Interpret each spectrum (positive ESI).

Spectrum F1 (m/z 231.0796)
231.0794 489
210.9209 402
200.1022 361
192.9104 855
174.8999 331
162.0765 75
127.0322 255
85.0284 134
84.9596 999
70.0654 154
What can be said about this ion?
Low-mass fragments fit 85.0284 C4H5O2+, 70.0654 C4H8N+. Commonly read as 70.0654 (proline immonium), though other structures fit. Observed at 0.5 min.

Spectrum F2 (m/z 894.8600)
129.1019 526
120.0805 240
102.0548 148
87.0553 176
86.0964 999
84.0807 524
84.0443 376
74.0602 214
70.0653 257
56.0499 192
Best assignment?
Low-mass fragments fit 129.1019 C6H13N2O+, 120.0805 C8H10N+, 102.0548 C4H8NO2+, 87.0553 C3H7N2O+, 86.0964 C5H12N+, 84.0807 C5H10N+, 84.0443 C4H6NO+, 74.0602 C3H8NO+, 70.0653 C4H8N+, 56.0499 C3H6N+. Commonly read as 120.0805 (phenylalanine immonium), 86.0964 (leucine or isoleucine immonium), 84.0807 (lysine or pipecolate immonium), though other structures fit. Observed at 4.0 min.

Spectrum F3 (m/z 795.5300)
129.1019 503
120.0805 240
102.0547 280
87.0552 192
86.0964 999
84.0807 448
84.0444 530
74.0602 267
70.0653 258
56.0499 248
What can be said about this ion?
Low-mass fragments fit 129.1019 C6H13N2O+, 120.0805 C8H10N+, 102.0547 C4H8NO2+, 87.0552 C3H7N2O+, 86.0964 C5H12N+, 84.0807 C5H10N+, 84.0444 C4H6NO+, 74.0602 C3H8NO+, 70.0653 C4H8N+, 56.0499 C3H6N+. Commonly read as 120.0805 (phenylalanine immonium), 86.0964 (leucine or isoleucine immonium), 84.0807 (lysine or pipecolate immonium), though other structures fit. Observed at 4.1 min.

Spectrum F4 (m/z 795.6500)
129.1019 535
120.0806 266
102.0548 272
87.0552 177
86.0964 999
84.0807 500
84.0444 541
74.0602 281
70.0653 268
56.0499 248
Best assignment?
Low-mass fragments fit 129.1019 C6H13N2O+, 120.0806 C8H10N+, 102.0548 C4H8NO2+, 87.0552 C3H7N2O+, 86.0964 C5H12N+, 84.0807 C5H10N+, 84.0444 C4H6NO+, 74.0602 C3H8NO+, 70.0653 C4H8N+, 56.0499 C3H6N+. Commonly read as 120.0806 (phenylalanine immonium), 86.0964 (leucine or isoleucine immonium), 84.0807 (lysine or pipecolate immonium), though other structures fit. Observed at 4.1 min.

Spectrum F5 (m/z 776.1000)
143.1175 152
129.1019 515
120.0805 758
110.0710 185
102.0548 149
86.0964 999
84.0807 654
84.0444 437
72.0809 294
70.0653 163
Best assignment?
Low-mass fragments fit 143.1175 C7H15N2O+, 129.1019 C6H13N2O+, 120.0805 C8H10N+, 110.0710 C5H8N3+, 102.0548 C4H8NO2+, 86.0964 C5H12N+, 84.0807 C5H10N+, 84.0444 C4H6NO+, 72.0809 C4H10N+, 70.0653 C4H8N+. Commonly read as 120.0805 (phenylalanine immonium), 110.0710 (histidine immonium), 86.0964 (leucine or isoleucine immonium), though other structures fit. Observed at 4.2 min.

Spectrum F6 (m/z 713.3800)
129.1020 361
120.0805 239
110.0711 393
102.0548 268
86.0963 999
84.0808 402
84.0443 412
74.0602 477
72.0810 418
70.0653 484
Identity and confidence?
Tentative formulas, best first: C30H57N4O15+ (score 0.16, explains 92%). Low-mass fragments fit 129.1020 C6H13N2O+, 120.0805 C8H10N+, 110.0711 C5H8N3+, 102.0548 C4H8NO2+, 86.0963 C5H12N+, 84.0808 C5H10N+, 84.0443 C4H6NO+, 74.0602 C3H8NO+, 72.0810 C4H10N+, 70.0653 C4H8N+. Commonly read as 120.0805 (phenylalanine immonium), 110.0711 (histidine immonium), 86.0963 (leucine or isoleucine immonium), though other structures fit. Observed at 4.2 min.

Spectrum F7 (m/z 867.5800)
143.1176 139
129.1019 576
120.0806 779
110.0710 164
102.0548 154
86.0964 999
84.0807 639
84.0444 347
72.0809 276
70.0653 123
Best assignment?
Low-mass fragments fit 143.1176 C7H15N2O+, 129.1019 C6H13N2O+, 120.0806 C8H10N+, 110.0710 C5H8N3+, 102.0548 C4H8NO2+, 86.0964 C5H12N+, 84.0807 C5H10N+, 84.0444 C4H6NO+, 72.0809 C4H10N+, 70.0653 C4H8N+. Commonly read as 120.0806 (phenylalanine immonium), 110.0710 (histidine immonium), 86.0964 (leucine or isoleucine immonium), though other structures fit. Observed at 4.2 min.

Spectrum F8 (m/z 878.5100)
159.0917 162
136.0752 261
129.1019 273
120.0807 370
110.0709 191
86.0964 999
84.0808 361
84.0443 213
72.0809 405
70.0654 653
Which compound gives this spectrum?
Low-mass fragments fit 159.0917 C10H11N2+, 129.1019 C6H13N2O+, 120.0807 C8H10N+, 110.0709 C5H8N3+, 86.0964 C5H12N+, 84.0808 C5H10N+, 84.0443 C4H6NO+, 72.0809 C4H10N+, 70.0654 C4H8N+. Commonly read as 159.0917 (tryptophan immonium), 120.0807 (phenylalanine immonium), 110.0709 (histidine immonium), though other structures fit. Observed at 5.0 min.

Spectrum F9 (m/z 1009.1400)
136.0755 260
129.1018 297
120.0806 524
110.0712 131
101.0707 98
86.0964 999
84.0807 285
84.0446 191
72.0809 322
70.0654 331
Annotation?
Low-mass fragments fit 136.0755 C8H10NO+, 129.1018 C6H13N2O+, 120.0806 C8H10N+, 110.0712 C5H8N3+, 101.0707 C4H9N2O+, 86.0964 C5H12N+, 84.0807 C5H10N+, 84.0446 C4H6NO+, 72.0809 C4H10N+, 70.0654 C4H8N+. Commonly read as 136.0755 (tyrosine immonium), 120.0806 (phenylalanine immonium), 86.0964 (leucine or isoleucine immonium), though other structures fit. Observed at 5.2 min.

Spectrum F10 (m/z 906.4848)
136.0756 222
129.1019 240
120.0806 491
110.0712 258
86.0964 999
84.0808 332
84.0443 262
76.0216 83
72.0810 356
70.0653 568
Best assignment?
Low-mass fragments fit 136.0756 C8H10NO+, 129.1019 C6H13N2O+, 120.0806 C8H10N+, 110.0712 C5H8N3+, 86.0964 C5H12N+, 84.0808 C5H10N+, 84.0443 C4H6NO+, 72.0810 C4H10N+, 70.0653 C4H8N+. Commonly read as 136.0756 (tyrosine immonium), 120.0806 (phenylalanine immonium), 110.0712 (histidine immonium), though other structures fit. Observed at 5.3 min.

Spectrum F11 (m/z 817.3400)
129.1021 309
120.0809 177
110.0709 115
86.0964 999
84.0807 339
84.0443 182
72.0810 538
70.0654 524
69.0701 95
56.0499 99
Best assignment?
Low-mass fragments fit 129.1021 C6H13N2O+, 120.0809 C8H10N+, 110.0709 C5H8N3+, 86.0964 C5H12N+, 84.0807 C5H10N+, 84.0443 C4H6NO+, 72.0810 C4H10N+, 70.0654 C4H8N+, 69.0701 C5H9+, 56.0499 C3H6N+. Commonly read as 120.0809 (phenylalanine immonium), 86.0964 (leucine or isoleucine immonium), 84.0807 (lysine or pipecolate immonium), though other structures fit. Observed at 5.4 min.

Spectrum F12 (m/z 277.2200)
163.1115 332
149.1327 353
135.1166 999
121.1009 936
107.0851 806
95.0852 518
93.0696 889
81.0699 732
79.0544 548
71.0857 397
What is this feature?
Tentative formulas, best first: C15H33O2S+ (score 0.18, explains 91%). Low-mass fragments fit 71.0857 C5H11+. Observed at 6.5 min.

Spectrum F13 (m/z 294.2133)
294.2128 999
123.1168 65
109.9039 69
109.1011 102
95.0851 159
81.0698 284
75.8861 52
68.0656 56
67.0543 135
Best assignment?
Tentative composition C18H29O3+. What was isolated is the M+1 isotope of that ion. Observed at 7.0 min.

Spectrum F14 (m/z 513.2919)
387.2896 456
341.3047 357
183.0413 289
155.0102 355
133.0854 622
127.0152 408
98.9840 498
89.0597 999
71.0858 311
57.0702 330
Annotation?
Tentative formulas, best first: C27H42N2NaO6+ (score 0.10, explains 87%). Low-mass fragments fit 133.0854 C6H13O3+, 89.0597 C4H9O2+, 71.0858 C5H11+, 57.0702 C4H9+. Commonly read as 133.0854 (polyethylene glycol unit), 89.0597 (polyethylene glycol unit), though other structures fit. Observed at 7.1 min.

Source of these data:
Source: Mus musculus
MS platform: Q Exactive
Preparation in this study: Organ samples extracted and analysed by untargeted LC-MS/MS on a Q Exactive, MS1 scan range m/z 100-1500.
Material: lung
Sex: female
Title: ABX 3D Mouse Plates 22-28
Repository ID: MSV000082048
